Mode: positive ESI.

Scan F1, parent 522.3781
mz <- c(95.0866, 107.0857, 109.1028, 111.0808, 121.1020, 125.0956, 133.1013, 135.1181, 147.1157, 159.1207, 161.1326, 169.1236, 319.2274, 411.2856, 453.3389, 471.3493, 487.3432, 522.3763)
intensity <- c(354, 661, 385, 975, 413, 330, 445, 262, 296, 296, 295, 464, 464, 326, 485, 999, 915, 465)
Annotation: Ion formula probably C30H52NO6+. Confidence 0.66. tR 8.2 min.
Peak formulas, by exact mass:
522.3763 = precursor
487.3432 = C30H47O5+
411.2856 = C27H39O3+
319.2274 = C20H31O3+
169.1236 = C10H17O2+
161.1326 = C12H17+
147.1157 = C11H15+
135.1181 = C10H15+
125.0956 = C8H13O+
111.0808 = C7H11O+
109.1028 = C8H13+
107.0857 = C8H11+
95.0866 = C7H11+

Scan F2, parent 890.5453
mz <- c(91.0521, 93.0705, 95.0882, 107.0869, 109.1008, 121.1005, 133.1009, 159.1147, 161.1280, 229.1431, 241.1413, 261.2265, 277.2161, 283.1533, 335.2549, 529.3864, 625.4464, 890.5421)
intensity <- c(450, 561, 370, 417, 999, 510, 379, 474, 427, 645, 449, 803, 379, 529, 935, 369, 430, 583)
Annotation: Ion formula probably C45H80NO16+. A better scan would help confirm this. Confidence 0.71. tR 8.3 min.
Peak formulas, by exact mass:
890.5421 = precursor
625.4464 = C32H65O11+
529.3864 = C33H53O5+
335.2549 = C21H35O3+
283.1533 = C15H23O5+
277.2161 = C18H29O2+
241.1413 = C13H21O4+
229.1431 = C12H21O4+
159.1147 = C12H15+
109.1008 = C8H13+
107.0869 = C8H11+
93.0705 = C7H9+

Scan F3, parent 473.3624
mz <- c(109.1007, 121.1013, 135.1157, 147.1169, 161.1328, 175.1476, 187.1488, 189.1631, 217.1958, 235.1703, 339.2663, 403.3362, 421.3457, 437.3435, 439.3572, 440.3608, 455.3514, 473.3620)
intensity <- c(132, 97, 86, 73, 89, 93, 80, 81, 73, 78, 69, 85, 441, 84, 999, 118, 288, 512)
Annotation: The ion is C30H49O4+. tR 8.1 min.

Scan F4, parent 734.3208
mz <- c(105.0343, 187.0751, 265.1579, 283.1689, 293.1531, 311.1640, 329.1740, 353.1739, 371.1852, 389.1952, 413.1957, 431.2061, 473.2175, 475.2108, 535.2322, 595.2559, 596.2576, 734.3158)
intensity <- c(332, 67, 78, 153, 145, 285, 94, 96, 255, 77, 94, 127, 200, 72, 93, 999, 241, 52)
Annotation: Tentatively C=C1C(OC(C)=O)C(OC(=O)c2ccccc2)C(=O)C(C)(C)C=CC(C)C(=O)C2(OC(C)=O)CC(C)C(OC(C)=O)C2C1OC(=O)c1ccccc1 or a related isomer (C40H44O12, [M+NH4]+). Confidence 0.50. tR 8.4 min.
Peak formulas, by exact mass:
734.3158 = precursor
595.2559 = C33H39O10+
535.2322 = C31H35O8+
473.2175 = C26H33O8+
431.2061 = C24H31O7+
413.1957 = C24H29O6+
389.1952 = C22H29O6+
371.1852 = C22H27O5+
353.1739 = C22H25O4+
329.1740 = C20H25O4+
311.1640 = C20H23O3+
293.1531 = C20H21O2+
283.1689 = C19H23O2+
265.1579 = C19H21O+
187.0751 = C12H11O2+
105.0343 = C7H5O+

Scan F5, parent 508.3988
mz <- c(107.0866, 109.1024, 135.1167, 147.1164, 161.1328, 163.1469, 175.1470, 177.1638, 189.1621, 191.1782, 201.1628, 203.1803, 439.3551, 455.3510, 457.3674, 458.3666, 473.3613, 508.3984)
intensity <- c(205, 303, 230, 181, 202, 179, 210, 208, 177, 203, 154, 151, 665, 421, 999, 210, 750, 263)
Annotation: The ion is C30H54NO5+. Confidence 1.00. tR 8.2 min.
Peak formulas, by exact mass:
508.3984 = precursor
473.3613 = C30H49O4+
458.3666 = C29H48NO3+
455.3510 = C30H47O3+
203.1803 = C15H23+
201.1628 = C15H21+
191.1782 = C14H23+
189.1621 = C14H21+
177.1638 = C13H21+
175.1470 = C13H19+
163.1469 = C12H19+
161.1328 = C12H17+
147.1164 = C11H15+
135.1167 = C10H15+
109.1024 = C8H13+
107.0866 = C8H11+

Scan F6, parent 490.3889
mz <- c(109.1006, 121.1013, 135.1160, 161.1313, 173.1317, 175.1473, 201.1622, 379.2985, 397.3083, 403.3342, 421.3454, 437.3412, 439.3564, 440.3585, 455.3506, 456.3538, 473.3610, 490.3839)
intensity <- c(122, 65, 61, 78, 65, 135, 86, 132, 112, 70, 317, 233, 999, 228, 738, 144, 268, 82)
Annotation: Likely formula C30H48O4 ([M+NH4]+, ion C30H52NO4+). Confidence 0.94. tR 8.5 min.
Peak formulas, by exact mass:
490.3839 = precursor
473.3610 = C30H49O4+
455.3506 = C30H47O3+
437.3412 = C30H45O2+
397.3083 = C27H41O2+
379.2985 = C27H39O+
201.1622 = C15H21+
175.1473 = C13H19+
173.1317 = C13H17+
161.1313 = C12H17+
135.1160 = C10H15+
109.1006 = C8H13+

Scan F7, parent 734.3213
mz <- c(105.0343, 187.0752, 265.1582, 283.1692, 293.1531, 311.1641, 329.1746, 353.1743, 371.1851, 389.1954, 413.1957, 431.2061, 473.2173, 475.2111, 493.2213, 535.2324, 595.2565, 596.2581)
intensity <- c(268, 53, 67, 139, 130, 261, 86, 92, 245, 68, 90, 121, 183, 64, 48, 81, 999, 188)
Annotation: Tentatively C=C1C(OC(C)=O)C(OC(=O)c2ccccc2)C(=O)C(C)(C)C=CC(C)C(=O)C2(OC(C)=O)CC(C)C(OC(C)=O)C2C1OC(=O)c1ccccc1 or a related isomer (C40H44O12, [M+NH4]+). Confidence 0.50. tR 8.4 min.
Peak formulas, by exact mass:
595.2565 = C33H39O10+
535.2324 = C31H35O8+
473.2173 = C26H33O8+
431.2061 = C24H31O7+
413.1957 = C24H29O6+
389.1954 = C22H29O6+
371.1851 = C22H27O5+
353.1743 = C22H25O4+
329.1746 = C20H25O4+
311.1641 = C20H23O3+
293.1531 = C20H21O2+
283.1692 = C19H23O2+
265.1582 = C19H21O+
187.0752 = C12H11O2+
105.0343 = C7H5O+

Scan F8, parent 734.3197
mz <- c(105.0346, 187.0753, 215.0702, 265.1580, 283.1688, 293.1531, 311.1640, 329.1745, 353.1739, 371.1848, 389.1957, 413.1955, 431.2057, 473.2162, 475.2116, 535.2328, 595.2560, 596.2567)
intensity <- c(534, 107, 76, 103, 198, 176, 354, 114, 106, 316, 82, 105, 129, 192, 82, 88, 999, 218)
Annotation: Tentatively C=C1C(OC(C)=O)C(OC(=O)c2ccccc2)C(=O)C(C)(C)C=CC(C)C(=O)C2(OC(C)=O)CC(C)C(OC(C)=O)C2C1OC(=O)c1ccccc1 or a related isomer (C40H44O12, [M+NH4]+). Confidence 0.50. tR 8.4 min.
Peak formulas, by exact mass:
595.2560 = C33H39O10+
535.2328 = C31H35O8+
473.2162 = C26H33O8+
431.2057 = C24H31O7+
413.1955 = C24H29O6+
389.1957 = C22H29O6+
371.1848 = C22H27O5+
353.1739 = C22H25O4+
329.1745 = C20H25O4+
311.1640 = C20H23O3+
293.1531 = C20H21O2+
283.1688 = C19H23O2+
265.1580 = C19H21O+
215.0702 = C13H11O3+
187.0753 = C12H11O2+
105.0346 = C7H5O+

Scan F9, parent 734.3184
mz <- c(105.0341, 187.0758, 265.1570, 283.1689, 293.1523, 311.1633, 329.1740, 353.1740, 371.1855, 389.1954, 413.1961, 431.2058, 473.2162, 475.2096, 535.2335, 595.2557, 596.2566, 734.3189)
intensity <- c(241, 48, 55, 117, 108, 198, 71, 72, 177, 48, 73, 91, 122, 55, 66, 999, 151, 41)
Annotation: Tentatively C=C1C(OC(C)=O)C(OC(=O)c2ccccc2)C(=O)C(C)(C)C=CC(C)C(=O)C2(OC(C)=O)CC(C)C(OC(C)=O)C2C1OC(=O)c1ccccc1 or a related isomer (C40H44O12, [M+NH4]+). Confidence 0.50. tR 8.2 min.
Peak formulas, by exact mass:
734.3189 = precursor
595.2557 = C33H39O10+
535.2335 = C31H35O8+
475.2096 = C29H31O6+
473.2162 = C26H33O8+
431.2058 = C24H31O7+
389.1954 = C22H29O6+
371.1855 = C22H27O5+
353.1740 = C22H25O4+
329.1740 = C20H25O4+
311.1633 = C20H23O3+
293.1523 = C20H21O2+
283.1689 = C19H23O2+
265.1570 = C19H21O+
187.0758 = C12H11O2+
105.0341 = C7H5O+

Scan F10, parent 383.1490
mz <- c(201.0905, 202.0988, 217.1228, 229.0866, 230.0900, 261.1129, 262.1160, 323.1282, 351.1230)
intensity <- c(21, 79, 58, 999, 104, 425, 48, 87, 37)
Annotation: Likely formula C22H22O6 ([M+H]+, ion C22H23O6+). Confidence 0.76. tR 8.1 min.
Peak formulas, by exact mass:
323.1282 = C20H19O4+
261.1129 = C15H17O4+
229.0866 = C14H13O3+
217.1228 = C14H17O2+

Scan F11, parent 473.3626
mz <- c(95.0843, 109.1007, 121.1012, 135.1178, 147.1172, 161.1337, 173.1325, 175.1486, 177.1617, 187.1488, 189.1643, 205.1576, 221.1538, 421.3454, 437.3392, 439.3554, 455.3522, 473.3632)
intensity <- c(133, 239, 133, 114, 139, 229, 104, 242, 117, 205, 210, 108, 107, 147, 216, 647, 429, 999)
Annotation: The ion is C30H49O4+. Confidence 1.00. tR 8.1 min.
Peak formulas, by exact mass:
473.3632 = precursor
455.3522 = C30H47O3+
437.3392 = C30H45O2+
221.1538 = C14H21O2+
205.1576 = C14H21O+
189.1643 = C14H21+
187.1488 = C14H19+
177.1617 = C13H21+
175.1486 = C13H19+
173.1325 = C13H17+
161.1337 = C12H17+
147.1172 = C11H15+
135.1178 = C10H15+
109.1007 = C8H13+
95.0843 = C7H11+

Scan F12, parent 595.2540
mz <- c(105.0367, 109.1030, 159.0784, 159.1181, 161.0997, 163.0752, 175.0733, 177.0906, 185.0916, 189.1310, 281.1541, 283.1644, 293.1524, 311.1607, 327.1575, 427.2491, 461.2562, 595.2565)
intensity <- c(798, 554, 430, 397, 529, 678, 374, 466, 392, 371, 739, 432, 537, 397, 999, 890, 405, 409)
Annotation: Ion formula probably C33H39O10+. Confidence 0.57. tR 8.2 min.
Peak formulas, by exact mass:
595.2565 = precursor
427.2491 = C26H35O5+
327.1575 = C20H23O4+
311.1607 = C20H23O3+
293.1524 = C20H21O2+
281.1541 = C19H21O2+
177.0906 = C11H13O2+
175.0733 = C11H11O2+
163.0752 = C10H11O2+
159.1181 = C12H15+
159.0784 = C11H11O+

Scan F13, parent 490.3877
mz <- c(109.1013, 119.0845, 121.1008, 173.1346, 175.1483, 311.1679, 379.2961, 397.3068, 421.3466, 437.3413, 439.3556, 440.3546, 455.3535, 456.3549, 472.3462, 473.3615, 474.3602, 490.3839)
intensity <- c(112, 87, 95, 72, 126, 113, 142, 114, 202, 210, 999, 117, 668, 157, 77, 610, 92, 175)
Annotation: The ion is C30H52NO4+. Confidence 1.00. tR 8.3 min.
Peak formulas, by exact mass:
490.3839 = precursor
474.3602 = C29H48NO4+
473.3615 = C30H49O4+
455.3535 = C30H47O3+
440.3546 = C29H46NO2+
437.3413 = C30H45O2+
397.3068 = C27H41O2+
379.2961 = C27H39O+
175.1483 = C13H19+
119.0845 = C9H11+
109.1013 = C8H13+

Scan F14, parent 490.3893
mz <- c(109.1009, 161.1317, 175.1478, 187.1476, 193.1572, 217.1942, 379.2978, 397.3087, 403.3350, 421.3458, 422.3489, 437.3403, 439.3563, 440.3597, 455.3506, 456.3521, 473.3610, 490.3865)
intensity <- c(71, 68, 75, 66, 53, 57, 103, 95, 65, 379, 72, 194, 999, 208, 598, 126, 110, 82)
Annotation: Likely formula C30H48O4 ([M+NH4]+, ion C30H52NO4+). tR 8.6 min.

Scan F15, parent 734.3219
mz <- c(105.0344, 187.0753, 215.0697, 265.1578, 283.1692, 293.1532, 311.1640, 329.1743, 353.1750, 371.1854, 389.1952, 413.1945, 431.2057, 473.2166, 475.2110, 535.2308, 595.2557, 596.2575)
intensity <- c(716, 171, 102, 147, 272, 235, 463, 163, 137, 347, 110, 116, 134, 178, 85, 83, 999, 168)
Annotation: Tentatively C=C1C(OC(C)=O)C(OC(=O)c2ccccc2)C(=O)C(C)(C)C=CC(C)C(=O)C2(OC(C)=O)CC(C)C(OC(C)=O)C2C1OC(=O)c1ccccc1 or a related isomer (C40H44O12, [M+NH4]+). Confidence 0.50. tR 8.4 min.
Peak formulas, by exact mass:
595.2557 = C33H39O10+
535.2308 = C31H35O8+
473.2166 = C26H33O8+
431.2057 = C24H31O7+
413.1945 = C24H29O6+
389.1952 = C22H29O6+
371.1854 = C22H27O5+
353.1750 = C22H25O4+
329.1743 = C20H25O4+
311.1640 = C20H23O3+
293.1532 = C20H21O2+
283.1692 = C19H23O2+
265.1578 = C19H21O+
215.0697 = C13H11O3+
187.0753 = C12H11O2+
105.0344 = C7H5O+

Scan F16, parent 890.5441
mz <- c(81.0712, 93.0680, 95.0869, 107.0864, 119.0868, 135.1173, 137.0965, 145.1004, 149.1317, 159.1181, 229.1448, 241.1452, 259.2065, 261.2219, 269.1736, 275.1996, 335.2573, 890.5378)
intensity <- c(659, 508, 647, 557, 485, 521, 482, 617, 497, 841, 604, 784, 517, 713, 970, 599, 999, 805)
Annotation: Ion formula probably C45H80NO16+. Confidence 0.53. tR 8.1 min.
Peak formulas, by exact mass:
890.5378 = precursor
335.2573 = C21H35O3+
275.1996 = C18H27O2+
269.1736 = C15H25O4+
261.2219 = C18H29O+
259.2065 = C18H27O+
229.1448 = C12H21O4+
159.1181 = C12H15+
149.1317 = C11H17+
145.1004 = C11H13+
137.0965 = C9H13O+
135.1173 = C10H15+
119.0868 = C9H11+
107.0864 = C8H11+
95.0869 = C7H11+
93.0680 = C7H9+
81.0712 = C6H9+

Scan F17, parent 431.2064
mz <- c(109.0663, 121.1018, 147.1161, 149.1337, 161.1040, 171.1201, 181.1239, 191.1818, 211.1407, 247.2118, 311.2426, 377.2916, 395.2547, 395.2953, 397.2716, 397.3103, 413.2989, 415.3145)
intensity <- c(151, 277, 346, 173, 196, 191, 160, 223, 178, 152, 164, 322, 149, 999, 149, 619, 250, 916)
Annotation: Fragments with one fitting formula: 149.1337 C11H17+, 109.0663 C7H9O+. No confident formula. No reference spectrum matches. tR 8.3 min.

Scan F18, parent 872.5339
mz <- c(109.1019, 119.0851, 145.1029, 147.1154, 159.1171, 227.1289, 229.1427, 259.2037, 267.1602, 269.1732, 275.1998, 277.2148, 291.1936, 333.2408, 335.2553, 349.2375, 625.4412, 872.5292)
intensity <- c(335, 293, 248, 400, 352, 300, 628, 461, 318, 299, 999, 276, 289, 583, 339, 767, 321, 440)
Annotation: Ion formula probably C45H78NO15+. A better scan would help confirm this. Confidence 0.76. tR 8.2 min.
Peak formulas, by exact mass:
872.5292 = precursor
349.2375 = C21H33O4+
335.2553 = C21H35O3+
333.2408 = C21H33O3+
291.1936 = C18H27O3+
277.2148 = C18H29O2+
275.1998 = C18H27O2+
269.1732 = C15H25O4+
267.1602 = C15H23O4+
259.2037 = C18H27O+
229.1427 = C12H21O4+
227.1289 = C12H19O4+
159.1171 = C12H15+
147.1154 = C11H15+
119.0851 = C9H11+
109.1019 = C8H13+

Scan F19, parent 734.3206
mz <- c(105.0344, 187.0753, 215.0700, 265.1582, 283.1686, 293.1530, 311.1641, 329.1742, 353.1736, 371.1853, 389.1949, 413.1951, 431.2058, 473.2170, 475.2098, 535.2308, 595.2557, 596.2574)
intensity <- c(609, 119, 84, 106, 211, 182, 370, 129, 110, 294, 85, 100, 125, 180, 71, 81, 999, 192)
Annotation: Tentatively C=C1C(OC(C)=O)C(OC(=O)c2ccccc2)C(=O)C(C)(C)C=CC(C)C(=O)C2(OC(C)=O)CC(C)C(OC(C)=O)C2C1OC(=O)c1ccccc1 or a related isomer (C40H44O12, [M+NH4]+). Confidence 0.50. tR 8.3 min.
Peak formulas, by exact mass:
595.2557 = C33H39O10+
535.2308 = C31H35O8+
475.2098 = C29H31O6+
473.2170 = C26H33O8+
431.2058 = C24H31O7+
413.1951 = C24H29O6+
389.1949 = C22H29O6+
371.1853 = C22H27O5+
353.1736 = C22H25O4+
329.1742 = C20H25O4+
311.1641 = C20H23O3+
293.1530 = C20H21O2+
283.1686 = C19H23O2+
265.1582 = C19H21O+
215.0700 = C13H11O3+
187.0753 = C12H11O2+
105.0344 = C7H5O+

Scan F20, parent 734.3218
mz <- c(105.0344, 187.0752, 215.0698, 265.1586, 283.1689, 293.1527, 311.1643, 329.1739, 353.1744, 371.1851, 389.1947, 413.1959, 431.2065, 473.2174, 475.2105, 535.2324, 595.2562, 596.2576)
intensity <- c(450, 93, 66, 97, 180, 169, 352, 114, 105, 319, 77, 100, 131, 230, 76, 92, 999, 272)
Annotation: Tentatively C=C1C(OC(C)=O)C(OC(=O)c2ccccc2)C(=O)C(C)(C)C=CC(C)C(=O)C2(OC(C)=O)CC(C)C(OC(C)=O)C2C1OC(=O)c1ccccc1 or a related isomer (C40H44O12, [M+NH4]+). Confidence 0.50. tR 8.5 min.
Peak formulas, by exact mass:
595.2562 = C33H39O10+
535.2324 = C31H35O8+
475.2105 = C29H31O6+
473.2174 = C26H33O8+
413.1959 = C24H29O6+
389.1947 = C22H29O6+
371.1851 = C22H27O5+
353.1744 = C22H25O4+
329.1739 = C20H25O4+
311.1643 = C20H23O3+
293.1527 = C20H21O2+
283.1689 = C19H23O2+
265.1586 = C19H21O+
215.0698 = C13H11O3+
187.0752 = C12H11O2+
105.0344 = C7H5O+

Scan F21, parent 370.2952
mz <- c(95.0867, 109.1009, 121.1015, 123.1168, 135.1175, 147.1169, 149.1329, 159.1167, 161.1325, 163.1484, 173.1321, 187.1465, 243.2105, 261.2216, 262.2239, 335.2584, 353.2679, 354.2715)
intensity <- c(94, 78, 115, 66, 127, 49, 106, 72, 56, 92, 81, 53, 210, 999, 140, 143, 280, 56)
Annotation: Likely formula C21H36O4 ([M+NH4]+, ion C21H40NO4+). Confidence 1.00. tR 8.2 min.
Peak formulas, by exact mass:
353.2679 = C21H37O4+
335.2584 = C21H35O3+
261.2216 = C18H29O+
243.2105 = C18H27+
187.1465 = C14H19+
173.1321 = C13H17+
163.1484 = C12H19+
161.1325 = C12H17+
159.1167 = C12H15+
149.1329 = C11H17+
147.1169 = C11H15+
135.1175 = C10H15+
123.1168 = C9H15+
109.1009 = C8H13+
95.0867 = C7H11+

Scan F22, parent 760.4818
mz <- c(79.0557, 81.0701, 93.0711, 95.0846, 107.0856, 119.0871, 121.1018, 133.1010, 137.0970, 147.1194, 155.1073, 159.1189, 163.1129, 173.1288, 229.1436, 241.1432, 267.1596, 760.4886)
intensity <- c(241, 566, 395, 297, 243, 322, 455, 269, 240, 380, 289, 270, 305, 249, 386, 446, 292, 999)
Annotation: Ion formula probably C39H70NO13+. A better scan would help confirm this. Confidence 0.73. tR 8.2 min.
Peak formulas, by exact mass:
760.4886 = precursor
267.1596 = C15H23O4+
241.1432 = C13H21O4+
229.1436 = C12H21O4+
163.1129 = C11H15O+
155.1073 = C9H15O2+
137.0970 = C9H13O+
119.0871 = C9H11+
107.0856 = C8H11+
95.0846 = C7H11+
93.0711 = C7H9+
81.0701 = C6H9+
79.0557 = C6H7+

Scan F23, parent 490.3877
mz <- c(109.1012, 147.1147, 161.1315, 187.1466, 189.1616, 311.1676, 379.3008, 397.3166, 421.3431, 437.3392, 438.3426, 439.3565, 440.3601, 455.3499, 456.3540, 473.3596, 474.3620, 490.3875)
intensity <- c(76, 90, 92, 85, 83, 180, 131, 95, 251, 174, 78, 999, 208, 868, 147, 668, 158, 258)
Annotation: Likely formula C30H48O4 ([M+NH4]+, ion C30H52NO4+). tR 8.3 min.

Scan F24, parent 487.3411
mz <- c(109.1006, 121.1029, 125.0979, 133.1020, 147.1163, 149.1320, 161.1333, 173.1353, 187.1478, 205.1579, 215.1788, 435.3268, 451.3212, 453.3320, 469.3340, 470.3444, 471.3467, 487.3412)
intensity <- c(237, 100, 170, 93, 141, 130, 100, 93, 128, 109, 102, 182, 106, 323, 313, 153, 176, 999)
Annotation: The ion is C30H47O5+. Confidence 0.96. tR 8.3 min.
Peak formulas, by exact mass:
487.3412 = precursor
469.3340 = C30H45O4+
451.3212 = C30H43O3+
215.1788 = C16H23+
205.1579 = C14H21O+
187.1478 = C14H19+
161.1333 = C12H17+
149.1320 = C11H17+
147.1163 = C11H15+
109.1006 = C8H13+

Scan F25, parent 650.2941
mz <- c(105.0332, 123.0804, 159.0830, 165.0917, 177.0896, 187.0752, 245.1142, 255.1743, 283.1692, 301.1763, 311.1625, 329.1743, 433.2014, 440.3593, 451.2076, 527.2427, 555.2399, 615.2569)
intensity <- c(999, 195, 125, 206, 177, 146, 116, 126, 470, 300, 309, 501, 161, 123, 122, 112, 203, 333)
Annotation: Losses from the precursor: H2O + NH3 to 615.2569. Formula candidates: C36H44NO10+ (score 0.23, explains 92%). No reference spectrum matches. tR 8.2 min.

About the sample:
Sample origin: Euphorbia cyparissias
Mass spectrometer: Maxis II q-TOF
Preparation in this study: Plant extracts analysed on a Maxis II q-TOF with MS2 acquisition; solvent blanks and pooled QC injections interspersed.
Study: Various plant parts
Accession: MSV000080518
